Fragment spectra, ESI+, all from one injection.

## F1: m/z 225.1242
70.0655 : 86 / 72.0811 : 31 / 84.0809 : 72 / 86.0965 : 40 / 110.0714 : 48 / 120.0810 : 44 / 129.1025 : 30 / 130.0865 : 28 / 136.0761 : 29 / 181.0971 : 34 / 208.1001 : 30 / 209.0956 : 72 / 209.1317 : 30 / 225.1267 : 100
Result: Low-mass fragments fit 120.0810 C8H10N+, 86.0965 C5H12N+, 84.0809 C5H10N+, 72.0811 C4H10N+, 70.0655 C4H8N+. Possible markers: 120.0810 (phenylalanine immonium), 86.0965 (leucine or isoleucine immonium), 84.0809 (lysine or pipecolate immonium). Retention 0.5 min.

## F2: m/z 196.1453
70.0654 : 15 C4H8N+ / 72.0810 : 21 C4H10N+ / 84.0808 : 38 C5H10N+ / 86.0964 : 16 C5H12N+ / 95.0603 : 79 C5H7N2+ / 112.0870 : 47 C5H10N3+ (C5H8O lost) / 119.0493 : 14 / 120.0809 : 31 C8H10N+ (C2H8N2O lost) / 129.1023 : 14 C6H13N2O+ (C4H5N lost) / 136.0759 : 100 C8H10NO+ (C2H8N2 lost) / 137.0600 : 43 / 179.0695 : 23 / 179.1179 : 15 C10H15N2O+ (NH3 lost) / 196.1447 : 37 C10H18N3O+ precursor
Result: Ion formula probably C10H18N3O+. Possibly formed in the source. Confidence 0.70. Retention 0.7 min.

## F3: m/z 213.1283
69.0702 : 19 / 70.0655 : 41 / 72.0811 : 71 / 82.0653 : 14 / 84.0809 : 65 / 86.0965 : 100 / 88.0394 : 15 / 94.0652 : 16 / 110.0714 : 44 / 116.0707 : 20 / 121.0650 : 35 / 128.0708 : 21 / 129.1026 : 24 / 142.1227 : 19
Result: Low-mass fragments fit 69.0702 C5H9+. Retention 1.1 min.

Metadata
Source: Mus musculus
Instrument: Q-Exactive
Study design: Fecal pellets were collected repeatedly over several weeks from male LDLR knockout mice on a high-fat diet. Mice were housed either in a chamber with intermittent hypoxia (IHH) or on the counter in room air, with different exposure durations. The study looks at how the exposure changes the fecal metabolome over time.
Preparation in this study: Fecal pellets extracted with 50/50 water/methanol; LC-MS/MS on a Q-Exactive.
Extract: 50/50 water/methanol
Genotype: LDLR knockout
Latitude and longitude as deposited: 32.84 N, 117.26 W
Setting: On counter
Medium: high-fat diet
Dose: 8 weeks
Time: collection 1
Cage: 3
Material: feces
Treatment: room air control
Study: Mouse Fecal Metabolites
Keywords: Mouse, Fecal, Feces
